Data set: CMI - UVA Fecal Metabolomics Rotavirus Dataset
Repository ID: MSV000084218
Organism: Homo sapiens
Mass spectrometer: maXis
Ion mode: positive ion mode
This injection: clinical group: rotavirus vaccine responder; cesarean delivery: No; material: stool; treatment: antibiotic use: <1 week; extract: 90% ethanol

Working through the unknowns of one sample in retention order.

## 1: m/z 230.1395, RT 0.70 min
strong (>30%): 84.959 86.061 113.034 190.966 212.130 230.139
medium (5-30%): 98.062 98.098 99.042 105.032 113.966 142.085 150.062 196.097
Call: Best ion formula, uncertain: C11H20NO4+. Some main peaks are unassigned, so the spectrum may be mixed.

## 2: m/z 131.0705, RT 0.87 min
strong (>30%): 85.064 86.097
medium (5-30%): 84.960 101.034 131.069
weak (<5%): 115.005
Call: Precursor loses CH2O2 to 85.064.

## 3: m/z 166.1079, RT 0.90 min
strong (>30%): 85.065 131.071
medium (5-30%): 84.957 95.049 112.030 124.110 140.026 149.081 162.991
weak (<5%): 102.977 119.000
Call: Ion C6H16NO4+, likely [M+NH4]+ of C6H12O4; structure open. This scan alone may not settle the call. (p = 0.93).
Peak formulas, by exact mass: 85.065 C5H9O+ (loss of CH7NO3); 95.049 C6H7O+ (loss of H9NO3); 131.071 C6H11O3+ (loss of H2O + NH3); 149.081 C6H13O4+ (loss of NH3)
Structure candidates for C6H12O4 [M+NH4]+, most likely first: Pantoic acid, CC(C)(CO)C(O)C(=O)O (0.20); 2,3-Dihydroxy-3-methylpentanoic acid, CCC(C)(O)C(O)C(=O)O (0.04); not listed (0.76)

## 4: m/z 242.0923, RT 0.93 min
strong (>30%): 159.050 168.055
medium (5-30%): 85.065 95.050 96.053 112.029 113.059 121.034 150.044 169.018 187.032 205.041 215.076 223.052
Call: Small ions: 168.055 C10H6N3+, 95.050 C6H7O+, 85.065 C5H9O+.

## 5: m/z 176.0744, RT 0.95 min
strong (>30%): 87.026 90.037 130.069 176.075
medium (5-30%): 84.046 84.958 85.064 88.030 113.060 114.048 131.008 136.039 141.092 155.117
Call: Ion C7H14NO2S+, likely [M+H]+ of C7H13NO2S; structure open.

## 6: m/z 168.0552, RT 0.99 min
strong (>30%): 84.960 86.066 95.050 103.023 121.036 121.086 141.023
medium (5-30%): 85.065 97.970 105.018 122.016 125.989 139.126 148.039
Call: Small ions: 121.086 C5H13O3+, 95.050 C6H7O+.

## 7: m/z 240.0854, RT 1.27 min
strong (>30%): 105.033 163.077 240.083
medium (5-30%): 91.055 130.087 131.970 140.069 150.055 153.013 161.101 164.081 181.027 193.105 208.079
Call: Small ions: 130.087 C6H12NO2+, 91.055 C7H7+.

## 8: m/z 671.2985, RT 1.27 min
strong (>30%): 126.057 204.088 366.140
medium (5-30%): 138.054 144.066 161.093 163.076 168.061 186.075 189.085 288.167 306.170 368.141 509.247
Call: Best ion formula, uncertain: C26H47N4O16+. (p = 0.60).
Peak formulas, by exact mass: 138.054 C5H6N4O+•; 144.066 C6H10NO3+; 161.093 C6H13N2O3+; 163.076 C10H11O2+; 168.061 C3H10N3O5+; 186.075 C6H10N4O3+•; 204.088 C8H14NO5+; 306.170 C17H24NO4+; 366.140 C14H24NO10+; 368.141 C23H18N3O2+; 509.247 C20H37N4O11+

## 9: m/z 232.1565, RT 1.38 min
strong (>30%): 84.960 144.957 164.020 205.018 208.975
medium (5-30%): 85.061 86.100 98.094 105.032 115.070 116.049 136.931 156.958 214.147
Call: Precursor loses H2O to 214.147.

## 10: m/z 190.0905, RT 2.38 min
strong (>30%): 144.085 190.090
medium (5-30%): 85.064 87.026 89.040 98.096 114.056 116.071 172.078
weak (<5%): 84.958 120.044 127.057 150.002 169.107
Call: Ion C8H16NO2S+, likely [M+H]+ of C8H15NO2S; structure open. (p = 0.82).
Peak formulas, by exact mass: 87.026 C4H7S+; 98.096 C6H12N+ (loss of C2H4O2S); 114.056 C5H8NO2+ (loss of C3H8S); 116.071 C5H10NO2+ (loss of C3H6S); 144.085 C7H14NS+ (loss of CH2O2); 190.090 C8H16NO2S+ precursor
Structure candidates for C8H15NO2S [M+H]+, most likely first: CC1(C)NC(C(=O)O)C(C)(C)S1 (0.10); not listed (0.90)

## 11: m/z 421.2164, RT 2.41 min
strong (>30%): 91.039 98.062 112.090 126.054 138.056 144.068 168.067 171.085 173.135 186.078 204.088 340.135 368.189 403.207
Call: Precursor loses H2O to 403.207. Small ions: 91.039 C3H7O3+.

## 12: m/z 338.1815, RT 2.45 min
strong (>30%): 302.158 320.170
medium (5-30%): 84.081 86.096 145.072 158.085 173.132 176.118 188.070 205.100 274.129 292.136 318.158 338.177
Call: Precursor loses H2O to 320.170. Small ions: 86.096 C5H12N+, 84.081 C5H10N+.

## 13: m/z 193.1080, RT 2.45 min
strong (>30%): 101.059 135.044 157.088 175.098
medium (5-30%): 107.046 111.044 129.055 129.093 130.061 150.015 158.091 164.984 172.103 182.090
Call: Precursor loses H2O to 175.098, 2 H2O to 157.088.

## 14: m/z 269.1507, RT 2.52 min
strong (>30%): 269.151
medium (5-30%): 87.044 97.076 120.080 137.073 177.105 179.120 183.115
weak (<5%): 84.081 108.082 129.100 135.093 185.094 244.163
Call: Small ions: 120.080 C8H10N+, 108.082 C7H10N+, 97.076 C5H9N2+, 87.044 C4H7O2+, 84.081 C5H10N+.

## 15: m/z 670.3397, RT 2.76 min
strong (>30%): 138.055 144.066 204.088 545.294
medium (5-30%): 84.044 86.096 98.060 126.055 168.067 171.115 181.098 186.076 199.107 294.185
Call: Small ions: 168.067 C8H10NO3+, 144.066 C6H10NO3+, 98.060 C5H8NO+, 86.096 C5H12N+, 84.044 C4H6NO+.
